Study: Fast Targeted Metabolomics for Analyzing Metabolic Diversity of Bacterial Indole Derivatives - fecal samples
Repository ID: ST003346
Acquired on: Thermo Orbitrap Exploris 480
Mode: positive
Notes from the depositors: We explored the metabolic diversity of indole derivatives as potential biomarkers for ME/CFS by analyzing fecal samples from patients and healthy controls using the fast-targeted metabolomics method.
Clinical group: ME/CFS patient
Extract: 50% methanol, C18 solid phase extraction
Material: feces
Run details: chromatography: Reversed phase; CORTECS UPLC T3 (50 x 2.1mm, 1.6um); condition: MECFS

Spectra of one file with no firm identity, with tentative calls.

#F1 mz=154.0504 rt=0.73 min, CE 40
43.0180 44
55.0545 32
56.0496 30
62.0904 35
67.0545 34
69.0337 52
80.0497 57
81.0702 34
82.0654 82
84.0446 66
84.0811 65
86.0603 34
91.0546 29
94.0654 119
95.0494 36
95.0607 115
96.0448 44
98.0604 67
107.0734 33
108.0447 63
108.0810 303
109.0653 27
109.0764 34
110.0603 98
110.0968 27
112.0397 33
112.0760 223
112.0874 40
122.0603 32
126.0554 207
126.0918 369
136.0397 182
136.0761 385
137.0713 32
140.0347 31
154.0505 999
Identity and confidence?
C7H8NO3+; most likely C7H7NO3 as [M+H]+. No structure assigned.

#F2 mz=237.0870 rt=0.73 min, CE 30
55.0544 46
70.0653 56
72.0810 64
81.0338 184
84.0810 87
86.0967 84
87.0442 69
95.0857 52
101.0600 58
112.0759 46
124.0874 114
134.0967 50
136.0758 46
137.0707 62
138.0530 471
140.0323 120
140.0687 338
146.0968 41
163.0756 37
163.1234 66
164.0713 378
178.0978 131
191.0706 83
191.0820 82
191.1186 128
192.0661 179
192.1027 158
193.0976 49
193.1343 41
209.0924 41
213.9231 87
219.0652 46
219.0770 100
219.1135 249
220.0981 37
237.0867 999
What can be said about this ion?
Precursor loses H2O to 219.0770, CO2 to 193.0976, CH3NO to 192.0661, CH2O2 to 191.0820. Fragments with one fitting formula: 112.0759 C6H10NO+, 101.0600 C5H9O2+, 95.0857 C7H11+, 87.0442 C4H7O2+, 84.0810 C5H10N+, 81.0338 C5H5O+, 72.0810 C4H10N+, 70.0653 C4H8N+, 55.0544 C4H7+. Often a marker: 84.0810 (lysine or pipecolate immonium); isomers are possible.

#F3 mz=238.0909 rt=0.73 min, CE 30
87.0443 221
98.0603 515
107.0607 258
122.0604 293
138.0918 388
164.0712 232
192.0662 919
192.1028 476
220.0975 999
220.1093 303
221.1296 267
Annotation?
Fragments with one fitting formula: 138.0918 C8H12NO+, 122.0604 C7H8NO+, 98.0603 C5H8NO+, 87.0443 C4H7O2+.

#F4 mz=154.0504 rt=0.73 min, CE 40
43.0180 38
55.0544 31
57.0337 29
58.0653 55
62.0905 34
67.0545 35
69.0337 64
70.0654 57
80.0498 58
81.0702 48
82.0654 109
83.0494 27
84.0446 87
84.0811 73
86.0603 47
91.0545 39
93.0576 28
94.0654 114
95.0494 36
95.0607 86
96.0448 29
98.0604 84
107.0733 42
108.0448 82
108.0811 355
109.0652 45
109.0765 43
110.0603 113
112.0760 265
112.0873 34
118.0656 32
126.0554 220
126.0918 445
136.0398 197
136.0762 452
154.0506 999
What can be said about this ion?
C7H8NO3+; most likely C7H7NO3 as [M+H]+. No structure assigned.

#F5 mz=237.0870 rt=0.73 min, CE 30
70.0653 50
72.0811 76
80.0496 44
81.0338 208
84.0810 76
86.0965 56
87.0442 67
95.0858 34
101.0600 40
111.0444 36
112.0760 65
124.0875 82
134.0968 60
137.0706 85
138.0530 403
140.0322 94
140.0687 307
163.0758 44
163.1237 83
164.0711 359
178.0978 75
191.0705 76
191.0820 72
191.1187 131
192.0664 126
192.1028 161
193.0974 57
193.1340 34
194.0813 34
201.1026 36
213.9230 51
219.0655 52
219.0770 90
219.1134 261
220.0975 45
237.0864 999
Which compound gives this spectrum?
Precursor loses H2O to 219.0770, CO2 to 193.0974, CH3NO to 192.0664, CH2O2 to 191.0820. Fragments with one fitting formula: 134.0968 C9H12N+, 112.0760 C6H10NO+, 111.0444 C6H7O2+, 101.0600 C5H9O2+, 95.0858 C7H11+, 87.0442 C4H7O2+, 84.0810 C5H10N+, 81.0338 C5H5O+, 80.0496 C5H6N+, 72.0811 C4H10N+, 70.0653 C4H8N+. Often a marker: 84.0810 (lysine or pipecolate immonium); isomers are possible.

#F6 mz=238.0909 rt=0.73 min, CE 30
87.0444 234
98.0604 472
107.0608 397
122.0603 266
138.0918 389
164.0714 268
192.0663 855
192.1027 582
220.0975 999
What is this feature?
Fragments with one fitting formula: 138.0918 C8H12NO+, 122.0603 C7H8NO+, 98.0604 C5H8NO+, 87.0444 C4H7O2+.

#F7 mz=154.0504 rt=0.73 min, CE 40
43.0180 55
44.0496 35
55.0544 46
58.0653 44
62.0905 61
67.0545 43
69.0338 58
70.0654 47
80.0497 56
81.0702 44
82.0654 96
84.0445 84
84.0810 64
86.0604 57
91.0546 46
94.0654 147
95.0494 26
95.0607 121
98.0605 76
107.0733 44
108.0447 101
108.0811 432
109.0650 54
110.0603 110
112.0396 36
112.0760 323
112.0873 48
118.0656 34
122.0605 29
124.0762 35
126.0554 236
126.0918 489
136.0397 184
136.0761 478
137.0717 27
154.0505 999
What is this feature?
C7H8NO3+; most likely C7H7NO3 as [M+H]+. No structure assigned.

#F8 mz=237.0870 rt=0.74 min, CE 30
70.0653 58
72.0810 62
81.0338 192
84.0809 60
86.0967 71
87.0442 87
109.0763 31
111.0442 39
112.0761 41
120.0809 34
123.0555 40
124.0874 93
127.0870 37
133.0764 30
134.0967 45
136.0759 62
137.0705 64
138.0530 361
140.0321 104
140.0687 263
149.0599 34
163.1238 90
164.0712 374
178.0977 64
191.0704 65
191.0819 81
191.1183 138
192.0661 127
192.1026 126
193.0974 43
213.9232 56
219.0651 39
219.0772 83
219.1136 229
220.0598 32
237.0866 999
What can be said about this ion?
Precursor loses H2O to 219.0772, CO2 to 193.0974, CH3NO to 192.0661, CH2O2 to 191.0819. Fragments with one fitting formula: 134.0967 C9H12N+, 133.0764 C8H9N2+, 127.0870 C6H11N2O+, 112.0761 C6H10NO+, 111.0442 C6H7O2+, 109.0763 C6H9N2+, 87.0442 C4H7O2+, 84.0809 C5H10N+, 81.0338 C5H5O+, 72.0810 C4H10N+, 70.0653 C4H8N+. Often a marker: 84.0809 (lysine or pipecolate immonium), 70.0653 (proline immonium); isomers are possible.

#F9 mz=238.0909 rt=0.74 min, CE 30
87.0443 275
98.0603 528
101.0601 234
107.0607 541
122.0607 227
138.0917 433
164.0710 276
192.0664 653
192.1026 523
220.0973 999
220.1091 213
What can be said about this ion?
Fragments with one fitting formula: 138.0917 C8H12NO+, 122.0607 C7H8NO+, 101.0601 C5H9O2+, 98.0603 C5H8NO+, 87.0443 C4H7O2+.

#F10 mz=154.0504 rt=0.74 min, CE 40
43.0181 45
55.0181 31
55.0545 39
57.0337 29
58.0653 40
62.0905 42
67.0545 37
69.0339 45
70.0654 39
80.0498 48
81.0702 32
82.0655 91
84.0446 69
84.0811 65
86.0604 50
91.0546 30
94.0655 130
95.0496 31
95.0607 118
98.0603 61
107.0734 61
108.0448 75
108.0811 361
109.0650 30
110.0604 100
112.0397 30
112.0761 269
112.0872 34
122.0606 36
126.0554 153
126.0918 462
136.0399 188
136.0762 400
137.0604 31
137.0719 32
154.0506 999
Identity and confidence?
C7H8NO3+; most likely C7H7NO3 as [M+H]+. No structure assigned.

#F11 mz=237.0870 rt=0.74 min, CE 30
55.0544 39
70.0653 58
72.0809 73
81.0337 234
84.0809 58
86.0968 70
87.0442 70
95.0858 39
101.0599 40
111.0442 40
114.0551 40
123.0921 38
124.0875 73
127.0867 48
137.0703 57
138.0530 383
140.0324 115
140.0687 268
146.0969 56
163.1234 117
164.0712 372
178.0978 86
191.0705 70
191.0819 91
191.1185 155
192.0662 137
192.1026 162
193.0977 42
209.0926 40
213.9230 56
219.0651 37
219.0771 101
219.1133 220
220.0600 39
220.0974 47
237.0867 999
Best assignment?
Precursor loses H2O to 219.0771, CO2 to 193.0977, CH3NO to 192.0662, CH2O2 to 191.0819. Fragments with one fitting formula: 123.0921 C7H11N2+, 101.0599 C5H9O2+, 95.0858 C7H11+, 87.0442 C4H7O2+, 84.0809 C5H10N+, 81.0337 C5H5O+, 72.0809 C4H10N+, 70.0653 C4H8N+, 55.0544 C4H7+. Often a marker: 84.0809 (lysine or pipecolate immonium), 70.0653 (proline immonium); isomers are possible.

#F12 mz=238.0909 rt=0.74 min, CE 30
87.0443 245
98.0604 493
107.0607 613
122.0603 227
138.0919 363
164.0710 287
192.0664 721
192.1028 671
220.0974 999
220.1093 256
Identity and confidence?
Fragments with one fitting formula: 138.0919 C8H12NO+, 122.0603 C7H8NO+, 98.0604 C5H8NO+, 87.0443 C4H7O2+.

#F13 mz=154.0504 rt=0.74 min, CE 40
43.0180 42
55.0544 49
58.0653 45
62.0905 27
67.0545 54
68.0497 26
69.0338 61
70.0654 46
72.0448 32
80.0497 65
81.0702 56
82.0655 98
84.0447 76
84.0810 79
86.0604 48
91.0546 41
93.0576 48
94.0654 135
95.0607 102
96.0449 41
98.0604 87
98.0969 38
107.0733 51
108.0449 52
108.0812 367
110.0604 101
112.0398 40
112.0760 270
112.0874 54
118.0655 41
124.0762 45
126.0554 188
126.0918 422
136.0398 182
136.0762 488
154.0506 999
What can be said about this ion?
C7H8NO3+; most likely C7H7NO3 as [M+H]+. No structure assigned.

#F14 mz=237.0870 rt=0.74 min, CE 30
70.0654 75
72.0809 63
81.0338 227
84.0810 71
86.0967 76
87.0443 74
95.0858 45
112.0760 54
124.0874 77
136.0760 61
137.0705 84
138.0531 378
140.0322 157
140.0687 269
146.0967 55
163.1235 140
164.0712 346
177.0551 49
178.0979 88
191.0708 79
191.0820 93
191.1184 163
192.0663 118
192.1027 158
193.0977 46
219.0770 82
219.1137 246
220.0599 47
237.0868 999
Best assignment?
Precursor loses NH3 to 220.0599, H2O to 219.0770, CH3NO to 192.0663, CH2O2 to 191.0820. Fragments with one fitting formula: 136.0760 C8H10NO+, 112.0760 C6H10NO+, 95.0858 C7H11+, 87.0443 C4H7O2+, 84.0810 C5H10N+, 81.0338 C5H5O+, 72.0809 C4H10N+, 70.0654 C4H8N+. Often a marker: 136.0760 (tyrosine immonium), 84.0810 (lysine or pipecolate immonium), 70.0654 (proline immonium); isomers are possible.

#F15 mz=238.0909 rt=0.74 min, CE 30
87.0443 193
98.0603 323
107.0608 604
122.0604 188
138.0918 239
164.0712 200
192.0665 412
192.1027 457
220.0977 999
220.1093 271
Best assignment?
Fragments with one fitting formula: 138.0918 C8H12NO+, 122.0604 C7H8NO+, 98.0603 C5H8NO+, 87.0443 C4H7O2+.

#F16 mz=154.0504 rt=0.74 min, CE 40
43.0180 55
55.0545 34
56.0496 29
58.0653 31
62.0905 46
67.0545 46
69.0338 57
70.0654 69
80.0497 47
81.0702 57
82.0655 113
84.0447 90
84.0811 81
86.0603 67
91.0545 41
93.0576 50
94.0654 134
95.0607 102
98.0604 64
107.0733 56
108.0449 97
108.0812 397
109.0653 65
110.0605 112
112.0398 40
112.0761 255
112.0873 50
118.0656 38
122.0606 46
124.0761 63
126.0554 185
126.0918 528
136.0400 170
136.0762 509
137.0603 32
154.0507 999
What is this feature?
C7H8NO3+; most likely C7H7NO3 as [M+H]+. No structure assigned.
